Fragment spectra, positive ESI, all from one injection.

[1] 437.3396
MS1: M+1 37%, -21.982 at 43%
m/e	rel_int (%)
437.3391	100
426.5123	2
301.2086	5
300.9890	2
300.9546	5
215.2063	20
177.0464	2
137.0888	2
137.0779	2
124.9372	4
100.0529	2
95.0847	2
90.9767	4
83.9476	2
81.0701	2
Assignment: Composition C28H46NaO2+; not identified further. This ion alone may not settle the call. tR 11.3 min. Energy setting: 40.

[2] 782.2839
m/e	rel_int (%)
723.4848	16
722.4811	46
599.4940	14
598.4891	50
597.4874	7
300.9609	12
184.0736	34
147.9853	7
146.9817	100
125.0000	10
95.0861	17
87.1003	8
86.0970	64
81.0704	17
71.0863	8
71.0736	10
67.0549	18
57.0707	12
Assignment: Small ions: 95.0861 C7H11+, 86.0970 C5H12N+, 81.0704 C6H9+, 71.0863 C5H11+, 67.0549 C5H7+, 57.0707 C4H9+. Formula: undetermined. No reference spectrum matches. The spectrum may be mixed. tR 11.3 min. Energy setting: 40.

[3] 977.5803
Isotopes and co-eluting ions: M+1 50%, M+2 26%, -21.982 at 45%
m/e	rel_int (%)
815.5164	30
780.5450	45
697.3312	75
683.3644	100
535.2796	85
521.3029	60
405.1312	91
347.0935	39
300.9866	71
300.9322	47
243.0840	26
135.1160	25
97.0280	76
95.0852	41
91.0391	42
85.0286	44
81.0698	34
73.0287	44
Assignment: Small ions: 95.0852 C7H11+, 91.0391 C3H7O3+, 85.0286 C4H5O2+, 81.0698 C6H9+, 73.0287 C3H5O2+. Formula: undetermined. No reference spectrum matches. tR 11.4 min. Energy setting: 40.

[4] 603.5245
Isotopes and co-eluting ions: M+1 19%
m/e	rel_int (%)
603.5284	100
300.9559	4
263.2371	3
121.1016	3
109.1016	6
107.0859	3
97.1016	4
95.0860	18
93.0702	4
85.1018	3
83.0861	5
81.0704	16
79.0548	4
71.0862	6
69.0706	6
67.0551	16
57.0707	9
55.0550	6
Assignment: Ion formula probably C39H69O4+. tR 11.4 min. Energy setting: 40.

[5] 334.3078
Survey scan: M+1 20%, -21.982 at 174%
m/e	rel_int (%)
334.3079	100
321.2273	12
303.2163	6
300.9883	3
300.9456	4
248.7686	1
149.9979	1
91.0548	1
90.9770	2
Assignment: Composition C20H41NNaO+; not identified further. This ion alone may not settle the call. tR 11.4 min. Energy setting: 40.

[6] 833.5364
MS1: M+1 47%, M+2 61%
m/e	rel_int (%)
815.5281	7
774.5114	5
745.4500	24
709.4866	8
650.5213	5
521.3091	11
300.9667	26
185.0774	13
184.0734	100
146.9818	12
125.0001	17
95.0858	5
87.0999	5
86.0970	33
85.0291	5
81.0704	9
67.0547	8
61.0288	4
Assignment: Small ions: 86.0970 C5H12N+, 85.0291 C4H5O2+, 81.0704 C6H9+, 67.0547 C5H7+. Formula: undetermined. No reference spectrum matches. tR 11.4 min. Energy setting: 40.

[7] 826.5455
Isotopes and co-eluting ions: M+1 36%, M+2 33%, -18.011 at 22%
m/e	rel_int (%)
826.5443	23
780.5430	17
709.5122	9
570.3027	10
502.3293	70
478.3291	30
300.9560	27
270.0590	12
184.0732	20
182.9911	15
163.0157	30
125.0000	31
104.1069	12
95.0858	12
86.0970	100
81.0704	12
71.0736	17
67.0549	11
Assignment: Mass differences fit CH2O2 to 780.5430. Small ions: 104.1069 C5H14NO+, 95.0858 C7H11+, 86.0970 C5H12N+, 81.0704 C6H9+, 67.0549 C5H7+. Formula: undetermined. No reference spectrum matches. tR 11.4 min. Energy setting: 40.

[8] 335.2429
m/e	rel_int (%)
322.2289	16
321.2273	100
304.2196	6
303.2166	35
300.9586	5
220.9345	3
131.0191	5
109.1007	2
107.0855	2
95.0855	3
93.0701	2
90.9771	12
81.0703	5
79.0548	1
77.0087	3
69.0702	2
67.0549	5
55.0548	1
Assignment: Mass differences fit CH4O to 303.2166. Small ions: 67.0549 C5H7+. Formula candidates: C17H35O6+, score 0.46. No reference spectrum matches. The spectrum may be mixed. tR 11.4 min. Energy setting: 40.

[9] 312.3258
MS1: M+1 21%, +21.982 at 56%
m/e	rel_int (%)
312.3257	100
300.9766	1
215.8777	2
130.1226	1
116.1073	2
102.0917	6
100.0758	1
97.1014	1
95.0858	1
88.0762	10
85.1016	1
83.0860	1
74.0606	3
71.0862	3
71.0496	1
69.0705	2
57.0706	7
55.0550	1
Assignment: [M+H]+ of C20H41NO; a weak lead is Icosanamide, CCCCCCCCCCCCCCCCCCCC(N)=O or something close to it. Class: Fatty Acyls. Confidence 0.53. tR 11.4 min. Energy setting: 40.
Possible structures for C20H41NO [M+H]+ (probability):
  Icosanamide, CCCCCCCCCCCCCCCCCCCC(N)=O, p=35%
  other, p=65%
Peak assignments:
  55.0550 C4H7+
  57.0706 C4H9+
  69.0705 C5H9+
  71.0496 C4H7O+
  71.0862 C5H11+
  74.0606 C3H8NO+
  83.0860 C6H11+
  85.1016 C6H13+
  88.0762 C4H10NO+
  95.0858 C7H11+
  97.1014 C7H13+
  100.0758 C5H10NO+
  102.0917 C5H12NO+
  116.1073 C6H14NO+
  130.1226 C7H16NO+
  312.3257 C20H42NO+ (precursor)

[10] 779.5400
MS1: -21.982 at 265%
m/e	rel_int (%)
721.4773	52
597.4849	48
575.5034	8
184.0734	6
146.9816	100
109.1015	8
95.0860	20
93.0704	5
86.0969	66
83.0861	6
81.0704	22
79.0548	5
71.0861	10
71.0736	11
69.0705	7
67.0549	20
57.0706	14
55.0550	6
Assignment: Tentatively the lipid PC 34:3 (C42H78NO8P, [M+Na]+). What was isolated is the M+1 isotope of that ion. Confidence 0.69. tR 11.4 min. Energy setting: 40.

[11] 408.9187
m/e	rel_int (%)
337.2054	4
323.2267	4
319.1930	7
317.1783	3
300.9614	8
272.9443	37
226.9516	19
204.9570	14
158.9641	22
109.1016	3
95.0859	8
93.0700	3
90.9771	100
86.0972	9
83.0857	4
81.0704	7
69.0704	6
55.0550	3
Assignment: Small ions: 95.0859 C7H11+, 86.0972 C5H12N+, 81.0704 C6H9+, 69.0704 C5H9+. Formula: undetermined. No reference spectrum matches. The spectrum may be mixed. tR 11.4 min. Energy setting: 40.

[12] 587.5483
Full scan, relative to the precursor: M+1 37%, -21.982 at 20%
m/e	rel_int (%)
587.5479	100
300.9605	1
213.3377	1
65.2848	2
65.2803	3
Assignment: Composition C36H72N2NaO2+; not identified further. This ion alone may not settle the call. tR 11.4 min. Energy setting: 40.

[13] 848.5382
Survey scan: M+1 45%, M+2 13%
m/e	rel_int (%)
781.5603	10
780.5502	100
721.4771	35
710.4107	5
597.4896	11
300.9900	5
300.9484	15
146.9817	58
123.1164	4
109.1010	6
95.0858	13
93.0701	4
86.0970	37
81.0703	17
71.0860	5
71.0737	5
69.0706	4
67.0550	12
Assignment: Small ions: 109.1010 C8H13+, 95.0858 C7H11+, 86.0970 C5H12N+, 81.0703 C6H9+, 71.0860 C5H11+, 67.0550 C5H7+. Often a marker: 86.0970 (leucine or isoleucine immonium); isomers are possible. Formula: undetermined. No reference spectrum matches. tR 11.4 min. Energy setting: 40.

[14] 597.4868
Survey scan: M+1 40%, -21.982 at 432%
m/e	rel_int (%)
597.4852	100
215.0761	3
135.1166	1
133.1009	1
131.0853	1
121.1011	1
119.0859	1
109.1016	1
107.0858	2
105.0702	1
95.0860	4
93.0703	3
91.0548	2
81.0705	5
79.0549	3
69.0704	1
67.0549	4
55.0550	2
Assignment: Small ions: 135.1166 C10H15+, 133.1009 C10H13+, 131.0853 C10H11+, 121.1011 C9H13+, 119.0859 C9H11+, 109.1016 C8H13+, 107.0858 C8H11+, 105.0702 C8H9+, 95.0860 C7H11+, 93.0703 C7H9+, 91.0548 C7H7+, 81.0705 C6H9+, 79.0549 C6H7+, 69.0704 C5H9+, 67.0549 C5H7+, 55.0550 C4H7+. Often a marker: 91.0548 (benzyl or tropylium); isomers are possible. Formula: undetermined. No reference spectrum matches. tR 11.4 min. Energy setting: 40.

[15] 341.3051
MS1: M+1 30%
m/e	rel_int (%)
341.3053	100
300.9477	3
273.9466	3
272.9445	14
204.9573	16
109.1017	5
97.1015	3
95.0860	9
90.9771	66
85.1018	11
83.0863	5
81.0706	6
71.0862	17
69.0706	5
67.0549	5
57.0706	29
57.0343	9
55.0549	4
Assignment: Composition C21H41O3+; not identified further. May be an in-source fragment. tR 11.4 min. Energy setting: 40.

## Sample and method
Organism: Triticum aestivum
MS platform: Thermo Q Exactive HF-X Orbitrap
Extract: 80% methanol
Material: grain
Method: positive polarity, C18
Strain: Zhengmai 7698
Sample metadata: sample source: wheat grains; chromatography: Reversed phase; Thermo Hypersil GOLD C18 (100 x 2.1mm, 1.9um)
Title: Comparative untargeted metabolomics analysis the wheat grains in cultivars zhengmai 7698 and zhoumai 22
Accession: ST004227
